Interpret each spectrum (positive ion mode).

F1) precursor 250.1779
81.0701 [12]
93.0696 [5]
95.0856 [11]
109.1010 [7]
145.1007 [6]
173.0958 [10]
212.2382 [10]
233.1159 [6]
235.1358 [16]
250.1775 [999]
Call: The ion is C13H25NNaO2+. Another ion of the same compound would help confirm this. Retention 8.3 min.

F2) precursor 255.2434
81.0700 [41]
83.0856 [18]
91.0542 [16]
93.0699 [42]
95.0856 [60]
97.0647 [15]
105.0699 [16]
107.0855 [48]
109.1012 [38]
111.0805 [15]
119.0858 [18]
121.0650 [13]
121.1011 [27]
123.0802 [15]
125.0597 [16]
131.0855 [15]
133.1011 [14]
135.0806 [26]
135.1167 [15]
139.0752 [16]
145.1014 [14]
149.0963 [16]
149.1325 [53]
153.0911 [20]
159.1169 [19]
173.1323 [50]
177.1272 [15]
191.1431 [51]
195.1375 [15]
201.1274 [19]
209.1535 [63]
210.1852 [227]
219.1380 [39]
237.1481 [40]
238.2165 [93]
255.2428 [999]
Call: Tentative composition C15H31N2O+. Retention 7.8 min.
Assigned peaks: 81.0700 = C6H9+ | 83.0856 = C6H11+ | 91.0542 = C7H7+ | 93.0699 = C7H9+ | 95.0856 = C7H11+ | 97.0647 = C6H9O+ | 105.0699 = C8H9+ | 107.0855 = C8H11+ | 109.1012 = C8H13+ | 111.0805 = C7H11O+ | 119.0858 = C9H11+ | 121.0650 = C8H9O+ | 123.0802 = C8H11O+ | 131.0855 = C10H11+ | 133.1011 = C10H13+ | 135.0806 = C9H11O+ | 135.1167 = C10H15+ | 210.1852 = C13H24NO+ (loss of C2H7N) | 238.2165 = C15H28NO+ (loss of NH3) | 255.2428 = precursor

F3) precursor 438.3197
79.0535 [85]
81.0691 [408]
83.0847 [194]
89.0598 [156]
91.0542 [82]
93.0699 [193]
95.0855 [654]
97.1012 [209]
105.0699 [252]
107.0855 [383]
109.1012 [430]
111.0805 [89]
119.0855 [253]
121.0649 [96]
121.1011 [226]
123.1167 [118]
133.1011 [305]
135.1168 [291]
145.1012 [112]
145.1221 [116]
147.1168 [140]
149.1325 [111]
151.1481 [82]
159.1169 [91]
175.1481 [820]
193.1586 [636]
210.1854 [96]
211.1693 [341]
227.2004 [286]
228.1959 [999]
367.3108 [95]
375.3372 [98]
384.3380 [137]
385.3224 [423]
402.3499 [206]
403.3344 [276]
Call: Fragments with one fitting formula: 159.1169 C12H15+, 151.1481 C11H19+, 149.1325 C11H17+, 147.1168 C11H15+, 145.1221 C8H17O2+, 145.1012 C11H13+, 135.1168 C10H15+, 133.1011 C10H13+, 123.1167 C9H15+, 121.0649 C8H9O+, 119.0855 C9H11+, 111.0805 C7H11O+, 109.1012 C8H13+, 107.0855 C8H11+, 105.0699 C8H9+, 97.1012 C7H13+, 95.0855 C7H11+, 93.0699 C7H9+, 91.0542 C7H7+, 89.0598 C4H9O2+. Commonly read as 89.0598 (polyethylene glycol unit), though other structures fit. Retention 10.6 min.

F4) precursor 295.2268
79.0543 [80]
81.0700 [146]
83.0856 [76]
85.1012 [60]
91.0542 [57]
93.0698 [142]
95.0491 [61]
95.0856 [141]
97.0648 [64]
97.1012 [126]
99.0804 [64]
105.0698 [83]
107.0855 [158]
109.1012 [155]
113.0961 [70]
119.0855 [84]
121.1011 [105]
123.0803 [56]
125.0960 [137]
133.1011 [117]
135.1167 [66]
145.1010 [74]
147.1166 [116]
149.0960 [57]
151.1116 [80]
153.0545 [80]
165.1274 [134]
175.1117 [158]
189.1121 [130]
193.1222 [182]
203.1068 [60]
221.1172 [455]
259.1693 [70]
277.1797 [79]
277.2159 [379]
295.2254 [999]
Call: The ion is C18H31O3+. Retention 8.3 min.
Assigned peaks: 79.0543 = C6H7+ | 81.0700 = C6H9+ | 83.0856 = C6H11+ | 85.1012 = C6H13+ | 91.0542 = C7H7+ | 93.0698 = C7H9+ | 95.0491 = C6H7O+ | 95.0856 = C7H11+ | 97.0648 = C6H9O+ | 97.1012 = C7H13+ | 99.0804 = C6H11O+ | 105.0698 = C8H9+ | 107.0855 = C8H11+ | 109.1012 = C8H13+ | 113.0961 = C7H13O+ | 119.0855 = C9H11+ | 123.0803 = C8H11O+ | 125.0960 = C8H13O+ | 133.1011 = C10H13+ | 135.1167 = C10H15+ | 145.1010 = C11H13+ | 147.1166 = C11H15+ | 149.0960 = C10H13O+ | 151.1116 = C10H15O+ | 153.0545 = C8H9O3+ | 165.1274 = C11H17O+ | 193.1222 = C12H17O2+ | 277.2159 = C18H29O2+ (loss of H2O) | 295.2254 = precursor

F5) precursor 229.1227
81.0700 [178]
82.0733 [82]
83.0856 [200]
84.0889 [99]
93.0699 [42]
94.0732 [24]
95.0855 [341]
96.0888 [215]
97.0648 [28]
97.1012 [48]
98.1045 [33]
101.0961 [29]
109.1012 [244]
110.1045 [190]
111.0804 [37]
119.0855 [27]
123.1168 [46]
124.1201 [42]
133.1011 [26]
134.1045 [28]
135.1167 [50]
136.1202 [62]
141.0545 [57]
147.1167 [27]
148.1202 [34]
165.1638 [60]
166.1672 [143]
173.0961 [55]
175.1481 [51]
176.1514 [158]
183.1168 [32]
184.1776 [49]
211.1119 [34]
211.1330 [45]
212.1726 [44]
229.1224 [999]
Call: Ion C15H17O2+, likely [M+H]+ of C15H16O2; structure open. Retention 7.6 min.

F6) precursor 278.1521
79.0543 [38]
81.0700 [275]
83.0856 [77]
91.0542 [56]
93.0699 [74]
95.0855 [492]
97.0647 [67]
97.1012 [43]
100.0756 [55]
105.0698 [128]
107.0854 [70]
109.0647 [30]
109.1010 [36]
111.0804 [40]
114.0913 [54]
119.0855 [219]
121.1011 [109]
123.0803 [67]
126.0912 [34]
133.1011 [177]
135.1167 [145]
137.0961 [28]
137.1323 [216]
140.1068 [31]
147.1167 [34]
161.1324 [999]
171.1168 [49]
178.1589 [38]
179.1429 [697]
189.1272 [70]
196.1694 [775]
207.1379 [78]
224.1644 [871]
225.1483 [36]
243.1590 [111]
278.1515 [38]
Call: Tentative composition C14H25KNO2+. Another ion of the same compound would help confirm this. Retention 7.7 min.
Assigned peaks: 81.0700 = C6H9+ | 83.0856 = C6H11+ | 91.0542 = C7H7+ | 93.0699 = C7H9+ | 95.0855 = C7H11+ | 97.0647 = C6H9O+ | 97.1012 = C7H13+ | 100.0756 = C5H10NO+ | 105.0698 = C8H9+ | 107.0854 = C8H11+ | 111.0804 = C7H11O+ | 114.0913 = C6H12NO+ | 119.0855 = C9H11+ | 123.0803 = C8H11O+ | 133.1011 = C10H13+ | 135.1167 = C10H15+ | 137.1323 = C10H17+ | 161.1324 = C12H17+ | 171.1168 = C13H15+ | 179.1429 = C12H19O+ (loss of C2H6KNO) | 189.1272 = C13H17O+ (loss of CH8KNO) | 196.1694 = C12H22NO+ (loss of C2H3KO) | 207.1379 = C13H19O2+ (loss of CH6KN) | 224.1644 = C13H22NO2+ (loss of CH3K) | 278.1515 = precursor

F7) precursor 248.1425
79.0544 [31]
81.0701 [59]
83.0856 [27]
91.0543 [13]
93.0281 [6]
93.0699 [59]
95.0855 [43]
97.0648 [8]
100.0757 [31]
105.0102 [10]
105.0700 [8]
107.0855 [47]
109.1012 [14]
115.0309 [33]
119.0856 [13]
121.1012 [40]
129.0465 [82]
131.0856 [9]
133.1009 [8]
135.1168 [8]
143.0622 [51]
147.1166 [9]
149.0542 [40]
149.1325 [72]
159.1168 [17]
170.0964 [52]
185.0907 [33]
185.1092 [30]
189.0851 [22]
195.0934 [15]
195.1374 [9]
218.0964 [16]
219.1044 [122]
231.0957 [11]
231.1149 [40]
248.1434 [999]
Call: Precursor loses NH3 to 231.1149, C6H6 to 170.0964. Fragments with one fitting formula: 170.0964 C12H12N+, 159.1168 C12H15+, 147.1166 C11H15+, 133.1009 C10H13+, 131.0856 C10H11+, 119.0856 C9H11+, 109.1012 C8H13+, 107.0855 C8H11+, 105.0700 C8H9+, 100.0757 C5H10NO+, 97.0648 C6H9O+, 95.0855 C7H11+, 93.0699 C7H9+, 91.0543 C7H7+, 83.0856 C6H11+, 81.0701 C6H9+, 79.0544 C6H7+. Retention 7.7 min.

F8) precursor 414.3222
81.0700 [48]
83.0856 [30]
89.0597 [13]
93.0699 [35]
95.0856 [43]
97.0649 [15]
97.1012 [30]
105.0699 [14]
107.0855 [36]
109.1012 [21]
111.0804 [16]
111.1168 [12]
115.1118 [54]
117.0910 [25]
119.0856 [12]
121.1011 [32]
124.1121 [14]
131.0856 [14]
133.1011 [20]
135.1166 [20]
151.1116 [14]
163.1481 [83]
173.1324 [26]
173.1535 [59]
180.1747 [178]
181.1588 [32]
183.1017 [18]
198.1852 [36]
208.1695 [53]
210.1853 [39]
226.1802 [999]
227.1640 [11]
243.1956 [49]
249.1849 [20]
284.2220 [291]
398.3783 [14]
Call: The ion is C23H44NO5+. This scan alone may not settle the call. Retention 10.6 min.
Assigned peaks: 81.0700 = C6H9+ | 95.0856 = C7H11+ | 115.1118 = C7H15O+ | 163.1481 = C12H19+ | 173.1535 = C10H21O2+ | 180.1747 = C12H22N+ | 208.1695 = C13H22NO+ | 226.1802 = C13H24NO2+ | 243.1956 = C14H27O3+ | 284.2220 = C16H30NO3+

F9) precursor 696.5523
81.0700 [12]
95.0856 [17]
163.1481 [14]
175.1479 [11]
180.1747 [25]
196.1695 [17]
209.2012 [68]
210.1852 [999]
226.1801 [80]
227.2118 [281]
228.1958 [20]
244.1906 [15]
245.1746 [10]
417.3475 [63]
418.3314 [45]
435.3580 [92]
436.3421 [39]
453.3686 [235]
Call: Candidate ion formulas, none certain: C39H74N3O7+ 0.17. Retention 10.1 min.

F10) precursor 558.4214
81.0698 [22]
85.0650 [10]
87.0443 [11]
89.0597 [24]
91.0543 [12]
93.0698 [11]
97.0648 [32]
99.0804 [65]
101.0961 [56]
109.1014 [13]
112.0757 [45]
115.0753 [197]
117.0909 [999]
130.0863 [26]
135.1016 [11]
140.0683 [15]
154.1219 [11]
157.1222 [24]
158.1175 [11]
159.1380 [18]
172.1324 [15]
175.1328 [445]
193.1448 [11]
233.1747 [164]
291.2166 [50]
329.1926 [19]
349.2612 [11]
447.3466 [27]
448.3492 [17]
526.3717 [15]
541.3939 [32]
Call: [M+NH4]+ of C27H56O10; best candidate, uncertain: PPG (9), CC(O)COC(C)COC(C)COC(C)COC(C)COC(C)COC(C)COC(C)COC(C)CO. Likely class: Organooxygen compounds. Retention 8.6 min.
Chance of each structure for C27H56O10 [M+NH4]+: PPG (9), CC(O)COC(C)COC(C)COC(C)COC(C)COC(C)COC(C)COC(C)COC(C)CO: 0.67 | something else: 0.33
Assigned peaks: 99.0804 = C6H11O+ | 101.0961 = C6H13O+ | 115.0753 = C6H11O2+ | 117.0909 = C6H13O2+ | 175.1328 = C9H19O3+ | 233.1747 = C12H25O4+ | 291.2166 = C15H31O5+

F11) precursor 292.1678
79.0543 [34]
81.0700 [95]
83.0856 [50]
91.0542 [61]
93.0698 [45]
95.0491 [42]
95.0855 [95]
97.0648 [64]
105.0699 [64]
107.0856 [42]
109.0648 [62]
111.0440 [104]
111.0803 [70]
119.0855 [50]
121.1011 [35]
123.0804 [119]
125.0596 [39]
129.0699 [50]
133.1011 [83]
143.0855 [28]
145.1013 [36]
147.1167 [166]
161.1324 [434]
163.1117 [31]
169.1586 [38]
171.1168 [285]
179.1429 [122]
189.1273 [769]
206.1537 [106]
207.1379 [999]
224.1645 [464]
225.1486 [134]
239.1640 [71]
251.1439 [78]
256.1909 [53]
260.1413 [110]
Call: Precursor loses CH4O to 260.1413. Fragments with one fitting formula: 171.1168 C13H15+, 161.1324 C12H17+, 147.1167 C11H15+, 133.1011 C10H13+, 129.0699 C10H9+, 123.0804 C8H11O+, 111.0803 C7H11O+, 109.0648 C7H9O+, 105.0699 C8H9+, 97.0648 C6H9O+, 95.0855 C7H11+, 91.0542 C7H7+, 83.0856 C6H11+, 81.0700 C6H9+. Retention 8.9 min.

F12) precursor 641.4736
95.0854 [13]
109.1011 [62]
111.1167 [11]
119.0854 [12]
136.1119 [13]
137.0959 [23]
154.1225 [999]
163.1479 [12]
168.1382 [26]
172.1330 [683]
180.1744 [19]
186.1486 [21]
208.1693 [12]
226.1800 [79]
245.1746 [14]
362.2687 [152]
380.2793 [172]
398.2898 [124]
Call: Tentative composition C35H65N2O8+. Retention 9.9 min.
Assigned peaks: 109.1011 = C8H13+ | 154.1225 = C9H16NO+ | 172.1330 = C9H18NO2+ | 226.1800 = C13H24NO2+ | 362.2687 = C22H36NO3+ | 380.2793 = C22H38NO4+ | 398.2898 = C22H40NO5+

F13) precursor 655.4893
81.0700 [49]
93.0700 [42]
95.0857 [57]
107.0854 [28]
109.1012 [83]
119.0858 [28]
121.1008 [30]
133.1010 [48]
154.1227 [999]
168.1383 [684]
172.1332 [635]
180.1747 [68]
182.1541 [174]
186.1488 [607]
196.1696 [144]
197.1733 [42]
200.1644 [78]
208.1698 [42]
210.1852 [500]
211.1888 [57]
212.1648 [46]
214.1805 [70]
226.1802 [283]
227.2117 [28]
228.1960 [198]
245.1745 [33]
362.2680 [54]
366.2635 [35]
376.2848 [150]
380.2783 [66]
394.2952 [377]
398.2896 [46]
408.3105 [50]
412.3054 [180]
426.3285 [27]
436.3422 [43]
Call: Candidate ion formulas, none certain: C36H67N2O8+ 0.38. Fragments with one fitting formula: 172.1332 C9H18NO2+, 168.1383 C10H18NO+, 154.1227 C9H16NO+, 109.1012 C8H13+, 95.0857 C7H11+. Retention 10.0 min.

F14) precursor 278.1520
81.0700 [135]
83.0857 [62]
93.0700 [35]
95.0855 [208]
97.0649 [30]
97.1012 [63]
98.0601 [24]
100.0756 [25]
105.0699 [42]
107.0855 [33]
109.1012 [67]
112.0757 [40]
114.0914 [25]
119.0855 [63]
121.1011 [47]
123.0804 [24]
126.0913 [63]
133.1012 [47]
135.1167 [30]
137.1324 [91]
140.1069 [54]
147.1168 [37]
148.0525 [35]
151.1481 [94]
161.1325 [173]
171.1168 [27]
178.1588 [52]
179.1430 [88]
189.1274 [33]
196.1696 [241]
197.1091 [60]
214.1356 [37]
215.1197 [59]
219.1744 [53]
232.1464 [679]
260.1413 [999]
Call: Candidate ion formulas, none certain: C12H25NO4P+ 0.66; C13H25ClNO3+ 0.29. Top candidate: [M+H]+ of C12H24NO4P. If C12H25NO4P+: peaks explained: 260.1413 C12H23NO3P+, 196.1696 C12H22NO+, 179.1430 C12H19O+, 178.1588 C12H20N+, 151.1481 C11H19+, 140.1069 C8H14NO+, 137.1324 C10H17+, 133.1012 C10H13+, 126.0913 C7H12NO+, 119.0855 C9H11+, 109.1012 C8H13+, 105.0699 C8H9+, 97.1012 C7H13+, 95.0855 C7H11+, 83.0857 C6H11+, 81.0700 C6H9+. Precursor loses H2O to 260.1413, CH2O2 to 232.1464. Retention 8.4 min.

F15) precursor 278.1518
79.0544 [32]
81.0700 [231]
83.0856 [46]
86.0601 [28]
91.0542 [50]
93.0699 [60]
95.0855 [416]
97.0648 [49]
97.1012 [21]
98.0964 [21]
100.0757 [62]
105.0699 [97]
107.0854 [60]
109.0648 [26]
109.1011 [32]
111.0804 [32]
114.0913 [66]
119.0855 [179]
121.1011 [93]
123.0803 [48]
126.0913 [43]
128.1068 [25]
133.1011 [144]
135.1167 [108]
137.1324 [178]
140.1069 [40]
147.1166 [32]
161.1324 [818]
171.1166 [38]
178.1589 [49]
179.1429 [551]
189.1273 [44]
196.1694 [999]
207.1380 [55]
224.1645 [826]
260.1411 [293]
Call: Tentative composition C14H25KNO2+. Another ion of the same compound would help confirm this. Retention 7.8 min.
Assigned peaks: 81.0700 = C6H9+ | 83.0856 = C6H11+ | 91.0542 = C7H7+ | 93.0699 = C7H9+ | 95.0855 = C7H11+ | 97.0648 = C6H9O+ | 100.0757 = C5H10NO+ | 105.0699 = C8H9+ | 107.0854 = C8H11+ | 114.0913 = C6H12NO+ | 119.0855 = C9H11+ | 123.0803 = C8H11O+ | 126.0913 = C7H12NO+ | 133.1011 = C10H13+ | 135.1167 = C10H15+ | 137.1324 = C10H17+ | 140.1069 = C8H14NO+ | 161.1324 = C12H17+ | 178.1589 = C12H20N+ (loss of C2H5KO2) | 179.1429 = C12H19O+ (loss of C2H6KNO) | 189.1273 = C13H17O+ (loss of CH8KNO) | 196.1694 = C12H22NO+ (loss of C2H3KO) | 207.1380 = C13H19O2+ (loss of CH6KN) | 224.1645 = C13H22NO2+ (loss of CH3K) | 260.1411 = C14H23KNO+ (loss of H2O)

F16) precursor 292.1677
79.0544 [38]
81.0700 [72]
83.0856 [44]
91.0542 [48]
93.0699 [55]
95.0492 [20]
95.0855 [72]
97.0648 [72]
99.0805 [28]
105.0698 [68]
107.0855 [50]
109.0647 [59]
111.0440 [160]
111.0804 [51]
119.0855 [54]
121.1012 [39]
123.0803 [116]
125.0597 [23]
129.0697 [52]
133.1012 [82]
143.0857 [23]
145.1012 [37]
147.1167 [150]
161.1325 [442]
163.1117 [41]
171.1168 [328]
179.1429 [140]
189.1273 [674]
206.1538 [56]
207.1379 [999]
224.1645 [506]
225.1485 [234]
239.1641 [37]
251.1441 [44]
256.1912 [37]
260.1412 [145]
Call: Precursor loses CH4O to 260.1412. Fragments with one fitting formula: 171.1168 C13H15+, 161.1325 C12H17+, 147.1167 C11H15+, 133.1012 C10H13+, 129.0697 C10H9+, 123.0803 C8H11O+, 119.0855 C9H11+, 111.0804 C7H11O+, 109.0647 C7H9O+, 105.0698 C8H9+, 97.0648 C6H9O+, 95.0855 C7H11+, 93.0699 C7H9+, 81.0700 C6H9+. Retention 9.0 min.

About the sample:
Source given for the study: environmental samples
MS platform: Q Exactive
Preparation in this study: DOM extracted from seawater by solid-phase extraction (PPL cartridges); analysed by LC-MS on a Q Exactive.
Sample metadata: extract: solid-phase extraction (PPL); material: coral reef seawater dissolved organic matter; setting: coral reef; method: Q Exactive LC-MS
Data set: DOM - Curacao Coral Reef
